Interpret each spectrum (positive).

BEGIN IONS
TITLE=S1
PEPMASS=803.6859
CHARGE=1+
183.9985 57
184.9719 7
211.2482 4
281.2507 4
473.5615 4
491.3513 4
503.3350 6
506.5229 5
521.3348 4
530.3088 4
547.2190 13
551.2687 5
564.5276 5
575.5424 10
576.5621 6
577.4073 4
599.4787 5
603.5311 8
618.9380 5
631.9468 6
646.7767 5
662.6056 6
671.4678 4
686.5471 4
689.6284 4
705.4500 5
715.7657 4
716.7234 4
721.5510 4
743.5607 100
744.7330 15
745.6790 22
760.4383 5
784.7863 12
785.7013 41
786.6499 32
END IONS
Best ion formula, uncertain: C49H91N2O6+. Another ion of the same compound would help confirm this. RT = 1527 s

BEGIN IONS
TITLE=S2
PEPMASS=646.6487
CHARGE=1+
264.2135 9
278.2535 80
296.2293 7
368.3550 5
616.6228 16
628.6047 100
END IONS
The ion is C43H84NO2+. A better scan would help confirm this. Some main peaks are unassigned, so the spectrum may be mixed. RT = 1532 s

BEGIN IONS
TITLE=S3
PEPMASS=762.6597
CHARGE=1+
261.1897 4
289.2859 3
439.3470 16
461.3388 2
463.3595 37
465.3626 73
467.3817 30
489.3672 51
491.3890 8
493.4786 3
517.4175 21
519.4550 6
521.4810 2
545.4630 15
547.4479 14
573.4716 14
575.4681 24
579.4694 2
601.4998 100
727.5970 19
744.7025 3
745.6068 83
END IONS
Best ion formula, uncertain: C47H88NO6+. Some main peaks are unassigned, so the spectrum may be mixed. RT = 1533 s

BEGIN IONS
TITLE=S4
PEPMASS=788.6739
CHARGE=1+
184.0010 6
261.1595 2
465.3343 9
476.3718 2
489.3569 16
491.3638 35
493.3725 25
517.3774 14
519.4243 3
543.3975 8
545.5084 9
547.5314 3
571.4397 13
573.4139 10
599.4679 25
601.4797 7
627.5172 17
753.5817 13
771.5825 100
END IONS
Best ion formula, uncertain: C49H90NO6+. Some main peaks are unassigned, so the spectrum may be mixed. RT = 1534 s

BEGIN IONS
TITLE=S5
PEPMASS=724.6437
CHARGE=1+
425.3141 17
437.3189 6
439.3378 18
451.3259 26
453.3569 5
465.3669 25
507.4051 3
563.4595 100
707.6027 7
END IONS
The ion is C44H86NO6+. A better scan would help confirm this. Some main peaks are unassigned, so the spectrum may be mixed. RT = 1536 s

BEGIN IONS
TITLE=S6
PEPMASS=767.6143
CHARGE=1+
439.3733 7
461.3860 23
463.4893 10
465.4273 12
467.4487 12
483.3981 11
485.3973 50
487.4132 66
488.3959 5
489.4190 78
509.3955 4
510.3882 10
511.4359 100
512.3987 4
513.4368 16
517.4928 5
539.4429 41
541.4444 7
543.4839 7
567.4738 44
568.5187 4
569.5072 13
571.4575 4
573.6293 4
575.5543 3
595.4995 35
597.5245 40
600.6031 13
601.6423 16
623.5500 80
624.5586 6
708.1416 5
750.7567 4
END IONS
Ion C47H84NaO6+, likely [M+Na]+ of C47H84O6; structure open. Class: Glycerolipids. A better scan would help confirm this. RT = 1537 s.
Annotated peaks: 463.4893 C32H63O+ | 465.4273 C28H58NaO3+ | 511.4359 C31H59O5+ | 539.4429 C34H60NaO3+ | 567.4738 C36H64NaO3+ | 597.5245 C40H69O3+

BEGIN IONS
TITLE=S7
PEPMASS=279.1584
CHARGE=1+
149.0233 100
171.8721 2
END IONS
Ion C16H23O4+, likely [M+H]+ of C16H22O4; structure open. Class: Benzene and substituted derivatives. RT = 1539 s.
Annotated peaks: 149.0233 C8H5O3+
Chance of each structure for C16H22O4 [M+H]+: Dibutyl phthalate, CCCCOC(=O)c1ccccc1C(=O)OCCCC 0.27 | Diisobutyl phthalate, CC(C)COC(=O)c1ccccc1C(=O)OCC(C)C 0.07 | Octyl hydrogen phthalate, CCCCCCCCOC(=O)c1ccccc1C(=O)O 0.06 | not listed 0.60

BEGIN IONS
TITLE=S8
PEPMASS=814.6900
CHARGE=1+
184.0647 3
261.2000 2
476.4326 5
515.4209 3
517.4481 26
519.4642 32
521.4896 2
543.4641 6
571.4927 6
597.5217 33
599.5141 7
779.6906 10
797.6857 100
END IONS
Best ion formula, uncertain: C51H92NO6+. A better scan would help confirm this. RT = 1541 s.
Annotated peaks: 476.4326 C27H58NO5+ | 519.4642 C33H61NO3+• | 571.4927 C34H67O6+ | 597.5217 C40H69O3+ | 797.6857 C51H91NO5+•

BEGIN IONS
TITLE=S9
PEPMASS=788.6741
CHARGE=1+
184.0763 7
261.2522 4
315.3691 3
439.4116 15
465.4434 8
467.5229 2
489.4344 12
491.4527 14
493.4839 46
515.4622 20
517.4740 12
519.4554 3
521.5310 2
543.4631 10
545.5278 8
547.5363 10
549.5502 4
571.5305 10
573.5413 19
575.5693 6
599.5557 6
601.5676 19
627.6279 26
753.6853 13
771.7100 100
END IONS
Best ion formula, uncertain: C49H90NO6+. RT = 1543 s

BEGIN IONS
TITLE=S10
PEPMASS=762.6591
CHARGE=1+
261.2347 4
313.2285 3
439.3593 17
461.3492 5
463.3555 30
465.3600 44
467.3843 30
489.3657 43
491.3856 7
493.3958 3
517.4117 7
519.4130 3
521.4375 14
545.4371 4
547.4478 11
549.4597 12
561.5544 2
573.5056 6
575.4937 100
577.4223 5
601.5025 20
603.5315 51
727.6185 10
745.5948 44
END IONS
Best ion formula, uncertain: C47H88NO6+. RT = 1543 s

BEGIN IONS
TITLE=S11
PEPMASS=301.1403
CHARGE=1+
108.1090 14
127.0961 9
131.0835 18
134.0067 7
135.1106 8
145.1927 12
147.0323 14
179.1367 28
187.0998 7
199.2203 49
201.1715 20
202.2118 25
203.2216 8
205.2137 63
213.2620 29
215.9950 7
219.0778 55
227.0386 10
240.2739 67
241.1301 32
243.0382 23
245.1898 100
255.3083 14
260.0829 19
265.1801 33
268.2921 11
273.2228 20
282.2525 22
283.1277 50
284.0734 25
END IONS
Best ion formula, uncertain: C16H22NaO4+. A better scan would help confirm this. RT = 1544 s

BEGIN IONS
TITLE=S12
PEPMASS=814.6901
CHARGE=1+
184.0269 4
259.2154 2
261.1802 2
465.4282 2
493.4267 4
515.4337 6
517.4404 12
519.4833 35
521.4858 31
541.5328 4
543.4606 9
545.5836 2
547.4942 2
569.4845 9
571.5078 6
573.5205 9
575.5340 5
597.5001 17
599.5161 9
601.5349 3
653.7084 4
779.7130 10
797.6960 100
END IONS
Best ion formula, uncertain: C51H92NO6+. RT = 1550 s

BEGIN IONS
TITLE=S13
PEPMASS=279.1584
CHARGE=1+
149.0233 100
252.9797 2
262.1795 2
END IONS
Ion C16H23O4+, likely [M+H]+ of C16H22O4; structure open. Class: Benzene and substituted derivatives. RT = 1550 s.
Annotated peaks: 149.0233 C8H5O3+
Chance of each structure for C16H22O4 [M+H]+: Dibutyl phthalate, CCCCOC(=O)c1ccccc1C(=O)OCCCC 0.27 | Diisobutyl phthalate, CC(C)COC(=O)c1ccccc1C(=O)OCC(C)C 0.07 | Octyl hydrogen phthalate, CCCCCCCCOC(=O)c1ccccc1C(=O)O 0.07 | not listed 0.59

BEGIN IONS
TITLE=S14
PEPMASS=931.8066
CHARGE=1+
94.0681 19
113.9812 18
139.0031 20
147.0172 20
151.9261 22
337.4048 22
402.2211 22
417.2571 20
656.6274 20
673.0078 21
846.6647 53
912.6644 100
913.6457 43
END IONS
Best ion formula, uncertain: C57H107N2O7+. Another ion of the same compound would help confirm this. RT = 1551 s

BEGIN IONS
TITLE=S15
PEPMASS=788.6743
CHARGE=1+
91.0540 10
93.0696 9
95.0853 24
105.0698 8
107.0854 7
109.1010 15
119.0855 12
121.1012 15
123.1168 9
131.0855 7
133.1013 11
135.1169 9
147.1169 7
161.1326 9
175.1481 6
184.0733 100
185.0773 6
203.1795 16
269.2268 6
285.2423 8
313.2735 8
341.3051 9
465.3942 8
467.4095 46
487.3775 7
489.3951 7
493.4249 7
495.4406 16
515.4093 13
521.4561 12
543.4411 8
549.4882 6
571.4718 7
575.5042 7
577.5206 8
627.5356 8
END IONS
By mass alone: 161.1326 C12H17+, 147.1169 C11H15+, 135.1169 C10H15+, 133.1013 C10H13+, 131.0855 C10H11+, 123.1168 C9H15+, 121.1012 C9H13+, 119.0855 C9H11+, 109.1010 C8H13+, 107.0854 C8H11+, 105.0698 C8H9+, 95.0853 C7H11+, 93.0696 C7H9+, 91.0540 C7H7+. No confident formula. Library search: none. RT = 1552 s

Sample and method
Sample origin: Homo sapiens
Instrument: LTQ Velos ETD
This injection: method: LC-MS/MS lipidomics, positive mode; clinical group: undiagnosed disease network participant (proband or relative); material: blood plasma
Title: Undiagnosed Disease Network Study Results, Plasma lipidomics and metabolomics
